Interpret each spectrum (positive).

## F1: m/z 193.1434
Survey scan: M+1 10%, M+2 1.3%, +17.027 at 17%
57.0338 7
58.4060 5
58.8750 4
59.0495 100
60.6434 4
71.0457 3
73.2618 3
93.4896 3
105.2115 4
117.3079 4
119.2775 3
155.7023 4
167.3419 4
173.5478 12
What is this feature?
Composition C9H21O4+; not identified further. Confidence 0.97. RT 16.0 min. Collision energy 35.
Chance of each structure for C9H20O4 [M+H]+: 2-[2-(2-hydroxypropoxy)propoxy]propan-1-ol, CC(O)COC(C)COC(C)CO 28%; 1-[3-(2-hydroxypropoxy)propoxy]propan-2-ol, CC(O)COCCCOCC(C)O 4%; CC(CO)OCCCOCCCO (in silico) 4%; CCOCCC(OCC)OCCO (in silico) 3%; something else 61%
Peaks: m/z 57.0338 C3H5O+ loss of C6H16O3; m/z 59.0495 C3H7O+ loss of C6H14O3

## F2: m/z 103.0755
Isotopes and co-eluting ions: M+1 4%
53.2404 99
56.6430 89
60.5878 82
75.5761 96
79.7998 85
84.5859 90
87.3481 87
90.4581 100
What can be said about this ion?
Composition C5H11O2+; not identified further. This scan alone may not settle the call. Some main peaks are unassigned, so the spectrum may be mixed. RT 16.0 min. Collision energy 35.

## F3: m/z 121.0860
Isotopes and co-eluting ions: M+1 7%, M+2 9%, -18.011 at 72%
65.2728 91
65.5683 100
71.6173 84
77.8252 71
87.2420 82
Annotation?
Composition C5H13O3+; not identified further. This scan alone may not settle the call. Some main peaks are unassigned, so the spectrum may be mixed. RT 16.0 min. Collision energy 35.

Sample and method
Source: Vibrio cholerae
Acquired on: Thermo Fusion Orbitrap
Strain: N16961 background
Material: bacterial cells
Method: hilic pos
Study: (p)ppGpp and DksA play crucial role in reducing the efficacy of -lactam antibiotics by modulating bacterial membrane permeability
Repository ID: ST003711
